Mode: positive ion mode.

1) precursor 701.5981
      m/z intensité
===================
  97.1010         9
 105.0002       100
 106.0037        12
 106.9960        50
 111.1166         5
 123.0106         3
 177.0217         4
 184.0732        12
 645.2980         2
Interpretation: Fragments with one fitting formula: 111.1166 C8H15+, 97.1010 C7H13+. RT = 65.9 min

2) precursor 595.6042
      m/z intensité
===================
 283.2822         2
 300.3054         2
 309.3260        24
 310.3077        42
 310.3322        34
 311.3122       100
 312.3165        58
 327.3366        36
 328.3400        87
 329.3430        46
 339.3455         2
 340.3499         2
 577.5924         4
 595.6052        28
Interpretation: Ion formula probably C38H77N2O2+. The selected precursor is its M+2 isotope peak. RT = 62.7 min

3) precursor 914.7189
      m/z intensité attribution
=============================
  93.0696        36   C7H9+
  95.0853       100  C7H11+
 107.0854        67  C8H11+
 109.1010        94  C8H13+
 121.1010        81  C9H13+
 123.1167        77  C9H15+
 135.1169        68 C10H15+
 137.1324        37 C10H17+
 147.1168        45 C11H15+
 149.1324        86 C11H17+
 153.0544        74 C8H9O3+
 161.1325        33 C12H17+
 163.1481        42 C12H19+
 798.6281        41 C57H82O2+•
Interpretation: Ion formula probably C59H96NO6+. RT = 66.6 min

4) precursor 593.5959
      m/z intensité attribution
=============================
 310.3099        69 C20H40NO+
 327.3628       100 C22H47O+
 575.6826        31
Interpretation: Tentatively CCCCCCCCCCCCCCCCCC(=O)NCCNC(=O)CCCCCCCCCCCCCCCCC or a related isomer (C38H76N2O2, [M+H]+). Likely class: Fatty Acyls. RT = 62.6 min.
Chance of each structure for C38H76N2O2 [M+H]+: 0.55 CCCCCCCCCCCCCCCCCC(=O)NCCNC(=O)CCCCCCCCCCCCCCCCC | 0.09 CC(C)CCCCCCCCCCCCCCC(=O)NCCNC(=O)CCCCCCCCCCCCCCC(C)C | 0.36 none of these

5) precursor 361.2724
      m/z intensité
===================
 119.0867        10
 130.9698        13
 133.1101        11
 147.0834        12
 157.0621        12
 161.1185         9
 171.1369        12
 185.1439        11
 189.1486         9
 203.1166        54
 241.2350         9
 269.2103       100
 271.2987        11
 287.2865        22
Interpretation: Ion formula probably C23H37O3+. Much of the strong signal is not assigned to this ion. RT = 63.6 min

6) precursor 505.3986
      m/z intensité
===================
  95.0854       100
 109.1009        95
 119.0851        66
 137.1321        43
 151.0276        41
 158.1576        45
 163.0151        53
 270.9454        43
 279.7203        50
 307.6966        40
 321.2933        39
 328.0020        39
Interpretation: Ion formula probably C30H53N2O4+. RT = 65.8 min

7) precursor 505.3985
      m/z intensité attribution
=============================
  90.9356        42
  95.0855        89  C7H11+
  97.1013        83  C7H13+
 109.1004       100  C8H13+
 112.8398        43
 123.1168        75  C9H15+
 161.9447        45
 168.2003        46
 234.7594        44
 266.7010        52
 373.3711        61 C26H47N+•
 400.8327        55
 424.2951        49
Interpretation: Ion formula probably C30H53N2O4+. RT = 64.4 min.
Chance of each structure for C30H52N2O4 [M+H]+: 0.10 bis(3-cyclohexyl-3-pentylazetidin-1-yl), CCCCCC1(C2CCCCC2)CN(OC(=O)C(=O)ON2CC(CCCCC)(C3CCCCC3)C2)C1 | 0.90 none of these

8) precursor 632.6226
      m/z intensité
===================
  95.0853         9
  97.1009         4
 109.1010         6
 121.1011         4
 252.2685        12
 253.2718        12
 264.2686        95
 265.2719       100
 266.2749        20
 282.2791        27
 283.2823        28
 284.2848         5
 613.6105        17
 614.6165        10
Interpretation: Fragments with one fitting formula: 109.1010 C8H13+, 95.0853 C7H11+. RT = 63.7 min

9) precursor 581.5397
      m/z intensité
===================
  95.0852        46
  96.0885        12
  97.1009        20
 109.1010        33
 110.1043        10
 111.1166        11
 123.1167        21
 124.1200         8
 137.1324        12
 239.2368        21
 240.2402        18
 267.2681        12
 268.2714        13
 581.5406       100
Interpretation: Ion formula probably C37H71O4+. The selected precursor is its M+2 isotope peak. RT = 63.4 min

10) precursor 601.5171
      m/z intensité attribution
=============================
  93.0696        28   C7H9+
  95.0853       100  C7H11+
  97.1009        29  C7H13+
 107.0854        26  C8H11+
 109.1010        64  C8H13+
 121.1011        44  C9H13+
 123.1167        38  C9H15+
 133.1012        17 C10H13+
 135.1168        42 C10H15+
 137.1325        17 C10H17+
 149.1325        23 C11H17+
 263.2369        21 C18H31O+
 265.2527        20 C18H33O+
 601.5187        73 C39H69O4+ precursor
Interpretation: Ion C39H69O4+, likely [M+H-H2O]+ of C39H70O5; structure open. RT = 65.0 min

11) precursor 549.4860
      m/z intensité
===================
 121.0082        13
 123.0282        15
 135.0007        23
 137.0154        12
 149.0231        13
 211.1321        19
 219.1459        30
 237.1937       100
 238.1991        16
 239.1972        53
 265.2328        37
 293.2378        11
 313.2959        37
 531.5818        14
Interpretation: Ion formula C35H65O4+; adduct and structure open. A better scan would help confirm this. Much of the strong signal is not assigned to this ion. RT = 69.6 min

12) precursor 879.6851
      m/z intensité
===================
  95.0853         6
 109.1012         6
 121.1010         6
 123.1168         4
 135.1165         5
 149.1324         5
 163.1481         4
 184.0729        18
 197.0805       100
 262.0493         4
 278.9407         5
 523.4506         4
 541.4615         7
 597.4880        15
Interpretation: Fragments with one fitting formula: 135.1165 C10H15+, 121.1010 C9H13+, 109.1012 C8H13+, 95.0853 C7H11+. RT = 65.4 min

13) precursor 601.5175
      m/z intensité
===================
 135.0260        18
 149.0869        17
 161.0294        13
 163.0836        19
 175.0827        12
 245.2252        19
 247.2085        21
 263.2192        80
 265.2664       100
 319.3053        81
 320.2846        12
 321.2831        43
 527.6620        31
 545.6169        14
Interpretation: Ion formula probably C39H69O4+. Much of the strong signal is not assigned to this ion. RT = 66.1 min

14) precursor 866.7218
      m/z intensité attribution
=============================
 311.3348         9
 521.5878       100
 545.6085         8
 551.6532        11
 565.6832         6
 593.6131        27
 595.5854         9
 599.7117         6
 621.6917         7 C43H89O+
 623.6810        13
 781.7590        11
 807.8033        11
 848.9830         7
 849.9017        33
Interpretation: Ion formula probably C55H96NO6+. Likely class: Glycerolipids. RT = 68.5 min

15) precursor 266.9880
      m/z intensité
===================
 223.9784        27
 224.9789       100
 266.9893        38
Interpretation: Likely inorganic or metal-containing ion. RT = 67.0 min

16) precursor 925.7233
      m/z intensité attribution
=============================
 351.2550        10
 575.5810        13
 597.5963        75
 598.6090        12
 621.6074        28
 623.6128         7
 627.6424        11
 645.6097        86
 646.5850        14
 647.6879         7
 669.6000       100 C41H81O6+
 670.5869        17
 907.8187        35
 908.8840        37
Interpretation: Ion C59H98NaO6+, likely [M+Na]+ of C59H98O6; structure open. Likely class: Glycerolipids. A better scan would help confirm this. RT = 69.6 min

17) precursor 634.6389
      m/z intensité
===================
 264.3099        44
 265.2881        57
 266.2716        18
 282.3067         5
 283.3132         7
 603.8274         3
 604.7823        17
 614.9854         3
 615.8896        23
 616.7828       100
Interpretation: Ion formula probably C42H82NO2+. The selected precursor is its M+2 isotope peak. RT = 65.5 min

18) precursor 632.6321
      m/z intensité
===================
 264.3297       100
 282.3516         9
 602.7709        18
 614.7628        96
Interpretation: Likely inorganic or metal-containing ion. RT = 65.5 min

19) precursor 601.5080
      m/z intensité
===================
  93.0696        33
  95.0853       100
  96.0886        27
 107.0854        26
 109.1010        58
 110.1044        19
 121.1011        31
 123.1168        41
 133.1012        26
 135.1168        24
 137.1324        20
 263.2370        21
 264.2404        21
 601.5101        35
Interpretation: Candidate ion formulas, none certain: C41H65N2O+ (score 0.39, explains 82%). Fragments with one fitting formula: 137.1324 C10H17+, 135.1168 C10H15+, 133.1012 C10H13+, 123.1168 C9H15+, 121.1011 C9H13+, 109.1010 C8H13+, 107.0854 C8H11+, 95.0853 C7H11+, 93.0696 C7H9+. RT = 64.0 min

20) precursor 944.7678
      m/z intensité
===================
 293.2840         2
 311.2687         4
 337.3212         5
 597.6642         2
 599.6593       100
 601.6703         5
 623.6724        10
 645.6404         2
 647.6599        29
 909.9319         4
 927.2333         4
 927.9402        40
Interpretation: Ion formula probably C61H102NO6+. RT = 68.8 min

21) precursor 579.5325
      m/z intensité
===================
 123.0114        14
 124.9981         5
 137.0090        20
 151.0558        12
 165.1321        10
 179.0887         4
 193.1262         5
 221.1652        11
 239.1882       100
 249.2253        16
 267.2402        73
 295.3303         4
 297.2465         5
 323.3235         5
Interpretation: Ion formula C37H71O4+; adduct and structure open. A better scan would help confirm this. Much of the strong signal is not assigned to this ion. RT = 63.2 min

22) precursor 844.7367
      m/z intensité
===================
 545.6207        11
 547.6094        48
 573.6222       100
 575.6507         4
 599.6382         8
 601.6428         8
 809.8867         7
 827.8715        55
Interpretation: Ion formula probably C53H98NO6+. RT = 68.9 min

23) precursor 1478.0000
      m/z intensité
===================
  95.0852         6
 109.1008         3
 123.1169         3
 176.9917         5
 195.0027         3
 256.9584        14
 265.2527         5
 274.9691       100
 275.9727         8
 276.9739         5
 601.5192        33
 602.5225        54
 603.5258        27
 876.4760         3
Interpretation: Tentatively the lipid CL 72:5 (C81H148O17P2, [M+Na]+). Much of the strong signal is not assigned to this ion. RT = 65.7 min

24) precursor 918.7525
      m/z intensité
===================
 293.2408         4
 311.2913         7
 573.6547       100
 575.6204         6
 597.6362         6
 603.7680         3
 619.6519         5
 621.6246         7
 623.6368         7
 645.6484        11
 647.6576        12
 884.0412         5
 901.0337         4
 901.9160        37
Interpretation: Ion formula probably C59H100NO6+. RT = 68.7 min

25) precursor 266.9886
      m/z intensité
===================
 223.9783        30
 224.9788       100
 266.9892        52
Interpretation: Likely inorganic or metal-containing ion. RT = 68.1 min

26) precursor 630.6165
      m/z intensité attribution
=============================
 252.2687        13 C17H34N+
 264.2686       100 C18H34N+
 282.2793        21 C18H36NO+
 612.6080         2
Interpretation: Tentatively the lipid Cer 42:2;O2 (C42H81NO3, [M+H-H2O]+). RT = 63.6 min

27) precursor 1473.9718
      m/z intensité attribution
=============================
  93.0695         5   C7H9+
  95.0852        17  C7H11+
 107.0852         5  C8H11+
 109.1010         8  C8H13+
 121.1009         6  C9H13+
 123.1164         5  C9H15+
 135.1165         5 C10H15+
 176.9921        14 C3H7NaO5P+
 195.0027        11 C3H9NaO6P+
 256.9585        21 C3H8NaO8P2+
 263.2366         5 C18H31O+
 274.9690       100 C3H10NaO9P2+
 599.5037        13
 601.5202        13
Interpretation: Tentatively the lipid CL 72:7 (C81H144O17P2, [M+Na]+). A better scan would help confirm this. RT = 65.0 min

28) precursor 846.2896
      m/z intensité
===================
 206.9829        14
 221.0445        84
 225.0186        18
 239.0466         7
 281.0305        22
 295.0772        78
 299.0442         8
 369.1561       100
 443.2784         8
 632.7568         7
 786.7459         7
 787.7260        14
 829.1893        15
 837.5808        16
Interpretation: Likely siloxane background ion. A better scan would help confirm this. RT = 66.4 min

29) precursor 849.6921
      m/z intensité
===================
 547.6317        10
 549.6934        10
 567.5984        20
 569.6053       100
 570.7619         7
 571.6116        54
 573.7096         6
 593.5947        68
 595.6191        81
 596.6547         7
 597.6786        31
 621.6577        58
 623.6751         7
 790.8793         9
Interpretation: Ion formula C53H94NaO6+; adduct and structure open. A better scan would help confirm this. RT = 69.1 min

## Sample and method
Organism or sample type: Papio anubis
Acquired on: LTQ Orbitrap Velos (Thermo Scientific)
Run details: material: fetal cardiac tissue
Dataset: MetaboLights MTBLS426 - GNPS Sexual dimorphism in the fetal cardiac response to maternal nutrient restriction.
